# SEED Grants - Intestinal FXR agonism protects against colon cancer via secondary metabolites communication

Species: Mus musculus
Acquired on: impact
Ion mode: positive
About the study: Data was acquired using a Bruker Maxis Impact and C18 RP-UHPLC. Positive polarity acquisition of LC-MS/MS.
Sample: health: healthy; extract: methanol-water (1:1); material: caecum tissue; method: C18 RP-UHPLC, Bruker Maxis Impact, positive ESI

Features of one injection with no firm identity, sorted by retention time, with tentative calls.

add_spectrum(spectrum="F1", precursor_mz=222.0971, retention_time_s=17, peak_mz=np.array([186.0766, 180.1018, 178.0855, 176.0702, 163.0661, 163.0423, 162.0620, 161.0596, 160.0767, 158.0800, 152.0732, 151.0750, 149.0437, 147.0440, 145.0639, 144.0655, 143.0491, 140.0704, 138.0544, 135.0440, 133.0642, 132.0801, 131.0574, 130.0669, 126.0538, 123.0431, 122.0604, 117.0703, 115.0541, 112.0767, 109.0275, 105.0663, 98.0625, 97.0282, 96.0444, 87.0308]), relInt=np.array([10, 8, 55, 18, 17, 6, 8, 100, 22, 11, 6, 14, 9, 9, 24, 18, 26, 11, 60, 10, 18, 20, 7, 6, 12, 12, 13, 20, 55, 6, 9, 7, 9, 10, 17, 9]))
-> Likely formula C8H15NO6 ([M+H]+, ion C8H16NO6+). Much of the strong signal is not assigned to this ion.

add_spectrum(spectrum="F2", precursor_mz=165.0545, retention_time_s=21, peak_mz=np.array([149.1009, 149.0457, 123.0436, 120.0784, 120.0579, 119.0476, 108.0820, 102.0439, 96.0504, 95.0492, 94.0409, 92.0582, 91.0549, 77.0374]), relInt=np.array([9, 5, 27, 7, 8, 45, 8, 6, 27, 100, 17, 5, 46, 7]), ion=["", "", "C7H7O2+ (loss of C2H2O)", "", "", "", "", "", "", "C6H7O+ (loss of C3H2O2)", "C6H6O+•", "", "C7H7+ (loss of C2H2O3)", ""])
-> Ion formula C9H9O3+; adduct and structure open. A better scan would help confirm this. Confidence 0.98.

add_spectrum(spectrum="F3", precursor_mz=246.1335, retention_time_s=24, peak_mz=np.array([228.1328, 219.0287, 201.1330, 200.1275, 186.1118, 184.1230, 184.1001, 184.0633, 183.1212, 182.1178, 174.1150, 164.1071, 163.1255, 162.0935, 158.1178, 156.0634, 154.1217, 154.0856, 144.0666, 140.1064, 140.0697, 138.0530, 136.1153, 132.0622, 131.0540, 129.0763, 128.0710, 127.0535, 126.0918, 126.0566, 123.0993, 122.0961, 119.0857, 111.0415, 100.0789, 86.0584]), relInt=np.array([13, 11, 27, 100, 14, 9, 8, 11, 17, 96, 11, 48, 9, 13, 24, 9, 11, 8, 9, 17, 35, 17, 14, 10, 17, 11, 32, 8, 10, 18, 13, 26, 13, 14, 9, 11]), ion=["", "", "", "C10H18NO3+ (loss of CH2O2)", "C9H16NO3+ (loss of C2H4O2)", "", "", "", "", "C10H16NO2+ (loss of CH2O2 + H2O)", "", "C10H14NO+ (loss of CH6O4)", "", "", "C8H16NO2+ (loss of C3H4O3)", "", "C9H16NO+ (loss of C2H4O4)", "C8H12NO2+ (loss of C3H8O3)", "", "C8H14NO+", "C7H10NO2+", "", "", "", "", "", "C6H10NO2+", "C10H7+", "C7H12NO+", "", "", "C8H12N+", "C9H11+", "", "", ""])
-> [M+H]+ of C11H19NO5; a weak lead is CC(C)CC(C(=O)O)N1CC(O)CC1C(=O)O or something close to it. Class: Carboxylic acids and derivatives. Confidence 0.50.
Chance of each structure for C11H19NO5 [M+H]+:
  CC(C)CC(C(=O)O)N1CC(O)CC1C(=O)O: 41%
  CC(=O)C(CCC(=O)O)NC(C(=O)O)C(C)C (in silico): 3%
  something else: 56%

add_spectrum(spectrum="F4", precursor_mz=211.1073, retention_time_s=24, peak_mz=np.array([206.9395, 188.9211, 168.1087, 167.1248, 166.0816, 166.0393, 153.0671, 151.0843, 150.0913, 149.0679, 140.0531, 139.0496, 132.1011, 132.0805, 131.0577, 130.9986, 125.0695, 122.0437, 121.0979, 121.0392, 120.0858, 114.0647, 110.0680, 106.0338, 104.0491, 97.0417, 95.0771, 95.0600, 93.0899, 93.0460, 80.0505]), relInt=np.array([3, 2, 2, 2, 2, 2, 3, 3, 2, 3, 4, 86, 2, 2, 2, 2, 10, 5, 2, 100, 2, 2, 2, 2, 2, 3, 3, 12, 2, 27, 2]), ion=["", "", "", "", "", "", "", "", "", "", "", "C6H7N2O2+ (loss of C4H8O)", "", "", "", "", "", "", "", "C6H5N2O+ (loss of C4H10O2)", "", "", "", "", "", "", "", "C5H7N2+", "", "", ""])
-> Likely formula C10H14N2O3 ([M+H]+, ion C10H15N2O3+). A better scan would help confirm this. Confidence 0.75.

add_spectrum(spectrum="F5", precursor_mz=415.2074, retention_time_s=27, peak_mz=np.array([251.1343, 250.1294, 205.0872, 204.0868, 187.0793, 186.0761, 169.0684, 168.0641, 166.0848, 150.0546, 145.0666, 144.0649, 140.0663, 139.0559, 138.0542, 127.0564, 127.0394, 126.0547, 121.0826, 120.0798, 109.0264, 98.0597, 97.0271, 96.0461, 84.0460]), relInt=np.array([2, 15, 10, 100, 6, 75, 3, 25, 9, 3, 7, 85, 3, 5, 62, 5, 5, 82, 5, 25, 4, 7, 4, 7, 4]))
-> Fragments with one fitting formula: 144.0649 C6H10NO3+, 126.0547 C6H8NO2+, 98.0597 C5H8NO+. No formula scored well. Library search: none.

add_spectrum(spectrum="F6", precursor_mz=120.0804, retention_time_s=28, peak_mz=np.array([120.0811, 118.0648, 105.0550, 104.0582, 103.0540, 102.0476, 92.0564, 91.0544, 77.0570, 77.0409]), relInt=np.array([12, 22, 4, 11, 100, 17, 9, 40, 2, 9]), ion=["C8H10N+ (precursor)", "", "", "", "C8H7+ (loss of NH3)", "", "", "C7H7+ (loss of CH3N)", "", ""])
-> Ion formula C8H10N+; adduct and structure open. A better scan would help confirm this. Confidence 0.98.

add_spectrum(spectrum="F7", precursor_mz=223.0828, retention_time_s=31, peak_mz=np.array([223.0797, 178.0864, 177.1045, 176.9386, 167.0204, 162.0502, 161.0563, 158.0598, 157.0765, 155.0247, 154.0243, 153.0402, 150.0987, 150.0552, 137.0468, 136.0135, 135.0293, 133.0516, 132.0814, 132.0417, 131.0716, 130.0647, 128.0459, 121.0420, 120.0844, 119.0757, 117.0600, 117.0399, 115.0553, 110.0345, 106.0649, 105.0703, 104.0627, 103.0506, 94.0394, 91.0542]), relInt=np.array([6, 8, 5, 5, 5, 7, 5, 16, 5, 5, 17, 39, 5, 5, 8, 50, 6, 7, 100, 12, 9, 22, 9, 5, 12, 14, 23, 5, 7, 37, 9, 43, 7, 12, 6, 11]), ion=["C9H11N4O3+ (precursor)", "", "", "", "C5H3N4O3+ (loss of C4H8)", "", "", "", "", "", "C5H4N3O3+ (loss of C4H7N)", "C5H5N4O2+ (loss of C4H6O)", "", "C8H8NO2+ (loss of CH3N3O)", "", "", "C5H3N4O+ (loss of C4H8O2)", "", "", "", "", "", "C4H6N3O2+ (loss of C5H5NO)", "", "", "", "", "", "", "C4H4N3O+", "C7H8N+", "", "", "C3H7N2O2+", "C4H4N3+", "C7H7+"])
-> Likely formula C9H10N4O3 ([M+H]+, ion C9H11N4O3+). Class: Imidazopyrimidines. A better scan would help confirm this. Confidence 0.88.

add_spectrum(spectrum="F8", precursor_mz=260.1498, retention_time_s=33, peak_mz=np.array([245.1109, 243.1150, 228.1412, 215.1458, 214.1442, 203.1034, 200.0583, 196.8699, 196.1331, 187.1454, 175.0292, 170.9756, 169.1468, 158.0860, 154.0870, 150.0878, 142.9463, 142.0356, 140.0691, 139.1193, 136.1109, 130.0656, 129.0515, 128.0701, 125.0927, 123.1034, 122.0626, 117.0494, 112.1165, 110.0599, 96.0806, 96.0420, 86.0574, 84.0444, 83.0507, 81.0356]), relInt=np.array([7, 15, 7, 14, 67, 8, 6, 7, 29, 7, 7, 6, 6, 9, 10, 7, 6, 6, 37, 6, 12, 10, 16, 100, 8, 6, 9, 6, 7, 21, 7, 7, 10, 12, 7, 6]), ion=["", "", "", "", "C11H20NO3+ (loss of CH2O2)", "", "", "", "C11H18NO2+ (loss of CH2O2 + H2O)", "", "", "", "", "", "", "", "", "", "", "", "C9H14N+", "C9H8N+", "", "C6H10NO2+", "", "", "", "", "", "C6H8NO+", "C6H10N+", "", "", "C4H6NO+", "", ""])
-> Tentative composition C12H22NO5+. Confidence 0.54.

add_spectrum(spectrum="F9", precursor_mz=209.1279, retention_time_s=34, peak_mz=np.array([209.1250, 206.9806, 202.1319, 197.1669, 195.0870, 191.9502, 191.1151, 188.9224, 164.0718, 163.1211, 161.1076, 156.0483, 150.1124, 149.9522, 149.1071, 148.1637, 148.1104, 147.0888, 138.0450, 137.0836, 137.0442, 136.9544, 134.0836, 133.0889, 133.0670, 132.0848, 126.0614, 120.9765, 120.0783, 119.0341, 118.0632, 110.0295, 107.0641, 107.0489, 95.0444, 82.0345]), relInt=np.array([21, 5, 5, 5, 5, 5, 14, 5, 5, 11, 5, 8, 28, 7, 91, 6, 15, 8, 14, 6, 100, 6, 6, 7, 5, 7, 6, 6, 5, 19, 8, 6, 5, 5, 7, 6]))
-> Tentative composition C11H17N2O2+. A better scan would help confirm this. Much of the strong signal is not assigned to this ion.

add_spectrum(spectrum="F10", precursor_mz=267.1700, retention_time_s=51, peak_mz=np.array([262.0325, 252.1492, 251.1476, 250.1386, 244.1271, 232.9112, 215.0486, 211.1442, 208.1501, 208.1056, 200.9832, 188.0736, 183.1485, 179.0705, 173.0661, 151.0724, 148.9750, 146.0577, 144.0799, 141.0686, 138.1244, 138.0621, 137.0596, 135.0402, 133.0431, 131.0491, 128.0422, 124.0302, 122.0401, 119.0443, 113.0348, 98.0606, 91.0525]), relInt=np.array([4, 6, 10, 10, 5, 4, 4, 24, 4, 5, 5, 12, 13, 10, 4, 5, 4, 15, 4, 4, 8, 27, 100, 5, 5, 5, 6, 5, 4, 4, 5, 8, 5]), ion=["", "", "", "", "", "", "", "C11H19N2O2+ (loss of C3H4O)", "", "", "", "", "C10H19N2O+ (loss of C4H4O2)", "C10H11O3+ (loss of C4H12N2)", "", "", "", "", "", "C11H9+", "", "", "C8H9O2+", "", "", "C9H7O+", "", "", "", "C3H7N2O3+", "C4H5N2O2+", "C5H8NO+", ""])
-> Likely formula C14H22N2O3 ([M+H]+, ion C14H23N2O3+). Class: Phenols. Confidence 0.80.

add_spectrum(spectrum="F11", precursor_mz=231.1127, retention_time_s=133, peak_mz=np.array([231.1160, 213.1026, 202.0799, 196.0735, 188.0714, 186.0898, 173.1078, 172.0807, 170.0953, 169.0864, 168.9995, 168.0801, 167.0728, 160.0760, 159.0928, 158.1961, 158.0961, 157.0869, 156.0790, 155.0731, 154.0621, 146.0606, 145.0859, 145.0676, 144.0764, 143.0733, 142.0677, 132.0808, 131.0901, 130.0636, 129.0668, 128.0482, 119.9471, 117.0709, 117.0558, 115.0534]), relInt=np.array([7, 6, 3, 5, 7, 5, 4, 8, 4, 20, 5, 46, 16, 4, 16, 5, 100, 15, 15, 9, 11, 9, 3, 4, 14, 76, 4, 3, 4, 23, 4, 7, 3, 8, 15, 14]), ion=["", "C13H13N2O+ (loss of H2O)", "", "", "", "", "", "", "C12H12N+ (loss of CH3NO2)", "", "", "C12H10N+ (loss of CH5NO2)", "C12H9N+•", "", "", "", "C11H12N+ (loss of C2H3NO2)", "", "", "", "", "C9H8NO+ (loss of C4H7NO)", "", "", "", "C10H9N+•", "", "", "", "", "", "", "", "", "", "C9H7+"])
-> Likely Tetrahydroharman-3-carboxylic acid, CC1NC(C(=O)O)Cc2c1[nH]c1ccccc21 (C13H14N2O2, [M+H]+). Class: Harmala alkaloids. A better scan would help confirm this. Confidence 0.80.
Chance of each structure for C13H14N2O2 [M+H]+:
  Tetrahydroharman-3-carboxylic acid, CC1NC(C(=O)O)Cc2c1[nH]c1ccccc21: 80%
  something else: 20%

add_spectrum(spectrum="F12", precursor_mz=192.0656, retention_time_s=145, peak_mz=np.array([172.0755, 154.9424, 149.1033, 147.0650, 146.0588, 136.9519, 135.0507, 132.0441, 129.0528, 128.0497, 118.0638, 117.0598, 112.0397, 107.0506, 98.0940, 92.8997]), relInt=np.array([6, 6, 7, 12, 100, 6, 6, 28, 20, 60, 5, 5, 9, 21, 7, 6]), ion=["", "", "", "", "C9H8NO+ (loss of CH2O2)", "", "", "C8H6NO+ (loss of C2H4O2)", "", "C9H6N+ (loss of CH2O2 + H2O)", "", "", "C5H6NO2+ (loss of C5H4O)", "", "", ""])
-> [M+H]+ of C10H9NO3; best candidate, uncertain: (2-oxo-2,3-dihydro-1H-indol-3-yl)acetic acid, O=C(O)CC1C(O)=Nc2ccccc21. Class: Indoles and derivatives. A better scan would help confirm this. Confidence 0.59.
Chance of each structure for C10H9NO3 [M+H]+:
  (2-oxo-2,3-dihydro-1H-indol-3-yl)acetic acid, O=C(O)CC1C(O)=Nc2ccccc21: 59%
  3-(2-hydroxyacetyl)-1,3-dihydroindol-2-one, O=C(CO)C1C(=O)Nc2ccccc21: 8%
  something else: 33%

add_spectrum(spectrum="F13", precursor_mz=253.1184, retention_time_s=147, peak_mz=np.array([253.1179, 235.1069, 234.9478, 228.1207, 227.0699, 217.0934, 209.1287, 208.1195, 207.1127, 195.1110, 195.0258, 194.1032, 193.0952, 191.1466, 189.1035, 187.9962, 176.0931, 175.0865, 172.9503, 169.1003, 165.1441, 163.0916, 162.1145, 161.1090, 156.9762, 151.0876, 150.1102, 149.1070, 148.0966, 147.0891, 145.0758, 135.0925, 133.0749, 131.0034, 122.0834, 121.0792]), relInt=np.array([100, 17, 3, 3, 3, 9, 14, 31, 44, 6, 3, 10, 31, 3, 15, 4, 11, 37, 3, 4, 4, 3, 12, 10, 3, 5, 7, 24, 7, 17, 3, 41, 5, 4, 3, 4]), ion=["C12H17N2O4+ (precursor)", "C12H15N2O3+ (loss of H2O)", "", "", "", "", "C11H17N2O2+ (loss of CO2)", "C11H16N2O2+•", "C11H15N2O2+ (loss of CH2O2)", "", "", "", "", "", "", "", "C10H12N2O+•", "C10H11N2O+ (loss of C2H6O3)", "", "", "", "", "C10H14N2+•", "", "", "", "", "C9H13N2+", "C6H14NO3+", "", "C9H9N2+", "", "C8H9N2+", "", "", ""])
-> [M+H]+ of C12H16N2O4; best candidate, uncertain: 3-ethyl-2,5-pyrazinedipropanoic acid, CCc1nc(CCC(=O)O)cnc1CCC(=O)O. Confidence 0.54.
Chance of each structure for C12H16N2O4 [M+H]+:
  3-ethyl-2,5-pyrazinedipropanoic acid, CCc1nc(CCC(=O)O)cnc1CCC(=O)O: 54%
  Cc1nc(CCC(=O)O)c(C)nc1CCC(=O)O: 11%
  something else: 35%

add_spectrum(spectrum="F14", precursor_mz=288.1711, retention_time_s=156, peak_mz=np.array([286.2687, 271.1107, 269.0863, 268.1086, 248.0568, 242.1913, 236.0027, 230.1022, 229.0975, 216.0975, 205.0729, 192.1022, 184.0804, 183.0910, 182.9022, 182.0831, 176.0676, 170.0828, 169.0923, 168.0823, 167.0733, 157.0889, 156.0805, 154.0661, 149.0083, 144.0815, 142.0633, 140.9962, 135.0102, 129.0674, 119.0709, 116.0673, 116.0458, 115.0532, 114.0922, 98.9862]), relInt=np.array([7, 5, 5, 5, 5, 6, 5, 8, 18, 5, 5, 5, 6, 83, 5, 7, 5, 13, 5, 27, 7, 19, 100, 6, 6, 11, 5, 5, 9, 5, 6, 5, 7, 5, 6, 5]), ion=["", "", "", "", "", "", "", "", "C13H13N2O2+ (loss of C3H9N)", "", "", "C11H14NO2+ (loss of C5H8N2)", "", "C12H11N2+", "", "", "", "C11H10N2+•", "", "", "", "C11H11N+•", "C11H10N+", "", "", "", "", "", "", "", "", "", "C3H6N3O2+", "C9H7+", "", ""])
-> Tentative composition C16H22N3O2+. Confidence 0.62.

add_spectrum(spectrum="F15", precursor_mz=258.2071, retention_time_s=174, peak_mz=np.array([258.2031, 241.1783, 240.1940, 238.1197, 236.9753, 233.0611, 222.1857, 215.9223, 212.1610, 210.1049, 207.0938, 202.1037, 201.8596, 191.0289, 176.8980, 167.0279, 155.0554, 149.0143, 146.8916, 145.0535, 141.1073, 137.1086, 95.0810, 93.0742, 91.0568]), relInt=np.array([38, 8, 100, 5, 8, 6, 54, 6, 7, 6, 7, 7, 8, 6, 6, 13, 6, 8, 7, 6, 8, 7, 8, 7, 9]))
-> Tentative composition C14H28NO3+.

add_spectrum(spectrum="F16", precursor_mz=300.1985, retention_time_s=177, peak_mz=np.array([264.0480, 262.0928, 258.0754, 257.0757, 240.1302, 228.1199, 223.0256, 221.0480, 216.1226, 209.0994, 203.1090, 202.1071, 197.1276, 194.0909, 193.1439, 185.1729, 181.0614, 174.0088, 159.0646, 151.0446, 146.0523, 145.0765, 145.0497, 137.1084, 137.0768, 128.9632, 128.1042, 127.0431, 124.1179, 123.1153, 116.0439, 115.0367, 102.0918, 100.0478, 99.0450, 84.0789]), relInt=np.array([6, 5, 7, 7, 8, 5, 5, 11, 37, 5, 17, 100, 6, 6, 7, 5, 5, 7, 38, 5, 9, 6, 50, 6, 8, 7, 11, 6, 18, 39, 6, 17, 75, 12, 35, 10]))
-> Reads as magnesium adduct ion (MgC12H31NO4Na+). Confidence 0.56.
